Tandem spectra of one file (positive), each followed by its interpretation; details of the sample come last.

{"spectrum_id": "S1", "precursor_mz": 459.2124, "mass_to_charge": [72.0807, 141.0163, 159.0330, 211.0986, 212.1065, 213.1122, 224.1068, 225.1117, 226.1206, 251.1297, 252.1385, 253.1407, 283.1807, 284.1840, 387.1265, 388.1405, 389.1387, 400.1385, 401.1432, 414.1581, 415.1623, 428.1715, 429.1782, 459.2113], "relInt": [412, 35, 22, 405, 194, 32, 512, 92, 77, 25, 380, 43, 633, 159, 28, 134, 29, 305, 56, 26, 19, 23, 20, 999], "label": ["C4H10N+", "", "", "C14H13NO+•", "C14H14NO+", "", "C15H14NO+", "", "C12H18O4+•", "", "C17H18NO+", "", "C18H23N2O+", "", "", "", "", "C21H22NO7+ (loss of C3H9N)", "", "", "", "", "", "C24H31N2O7+ (precursor)"]}
Tentatively 2-Hydroxy-desipramine glucuronide, CNCCCN1c2ccccc2CCc2cc(OC3OC(C(=O)O)C(O)C(O)C3O)ccc21 or a related isomer (C24H30N2O7, [M+H]+). Confidence 0.54. Retention 3.8 min.
Possible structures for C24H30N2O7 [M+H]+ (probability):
  0.54 2-Hydroxy-desipramine glucuronide, CNCCCN1c2ccccc2CCc2cc(OC3OC(C(=O)O)C(O)C(O)C3O)ccc21
  0.10 CNCCCN1c2ccccc2CCc2ccc(OC3OC(C(=O)O)C(O)C(O)C3O)cc21
  0.36 not listed

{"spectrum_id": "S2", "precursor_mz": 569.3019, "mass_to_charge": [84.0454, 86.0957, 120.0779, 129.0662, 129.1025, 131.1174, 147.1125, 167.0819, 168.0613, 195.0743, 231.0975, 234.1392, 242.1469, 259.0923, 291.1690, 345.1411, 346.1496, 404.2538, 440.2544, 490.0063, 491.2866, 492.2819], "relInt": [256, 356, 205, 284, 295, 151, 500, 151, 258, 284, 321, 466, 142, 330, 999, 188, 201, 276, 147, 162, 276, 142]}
Small ions: 147.1125 C6H15N2O2+, 129.1025 C6H13N2O+, 129.0662 C5H9N2O2+, 86.0957 C5H12N+. Retention 3.9 min.

{"spectrum_id": "S3", "precursor_mz": 363.1372, "mass_to_charge": [72.0813, 84.0811, 158.0977, 209.0838, 210.0850, 211.0953, 212.1089, 224.1075, 225.1103, 226.1165, 234.1319, 237.1152, 252.1372, 253.1410, 283.1811, 304.0638, 363.1368], "relInt": [617, 35, 57, 104, 55, 74, 55, 999, 300, 48, 45, 40, 382, 48, 110, 260, 68], "label": ["C4H10N+", "", "", "C8H17O4S+", "", "C11H15O4+", "", "", "", "", "", "", "C17H18NO+", "", "C18H23N2O+ (loss of SO3)", "C15H14NO4S+ (loss of C3H9N)", "C18H23N2O4S+ (precursor)"]}
Likely formula C18H22N2O4S ([M+H]+, ion C18H23N2O4S+). Confidence 0.76. Retention 4.2 min.
Possible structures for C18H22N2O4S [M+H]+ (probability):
  0.17 CNCCCN1c2ccccc2CCc2cc(OS(=O)(=O)O)ccc21 (in silico)
  0.83 not listed

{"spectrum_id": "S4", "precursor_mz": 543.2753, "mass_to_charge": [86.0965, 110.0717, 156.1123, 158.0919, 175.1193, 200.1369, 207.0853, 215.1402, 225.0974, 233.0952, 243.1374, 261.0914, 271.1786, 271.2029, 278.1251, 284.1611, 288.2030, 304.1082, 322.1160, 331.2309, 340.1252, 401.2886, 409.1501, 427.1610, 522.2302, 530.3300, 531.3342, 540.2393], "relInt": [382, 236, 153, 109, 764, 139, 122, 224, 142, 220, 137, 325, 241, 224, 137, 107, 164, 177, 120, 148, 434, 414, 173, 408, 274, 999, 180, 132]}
Small ions: 158.0919 C6H12N3O2+, 156.1123 C7H14N3O+, 86.0965 C5H12N+. Retention 4.5 min.

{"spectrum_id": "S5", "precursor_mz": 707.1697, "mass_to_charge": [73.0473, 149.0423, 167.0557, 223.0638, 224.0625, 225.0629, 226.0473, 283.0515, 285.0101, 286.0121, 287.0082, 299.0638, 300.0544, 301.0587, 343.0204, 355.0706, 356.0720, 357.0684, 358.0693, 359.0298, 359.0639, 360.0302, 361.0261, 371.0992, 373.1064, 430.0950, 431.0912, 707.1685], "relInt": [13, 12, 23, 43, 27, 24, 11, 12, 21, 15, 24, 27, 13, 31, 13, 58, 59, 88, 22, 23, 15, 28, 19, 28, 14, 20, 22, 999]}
Reads as siloxane background ion. A better scan would help confirm this. Confidence 0.93. Retention 10.0 min.

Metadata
Sample origin: Homo sapiens
MS platform: maXis
Sample metadata: material: blood plasma; clinical group: HIV-, Current MDD
Data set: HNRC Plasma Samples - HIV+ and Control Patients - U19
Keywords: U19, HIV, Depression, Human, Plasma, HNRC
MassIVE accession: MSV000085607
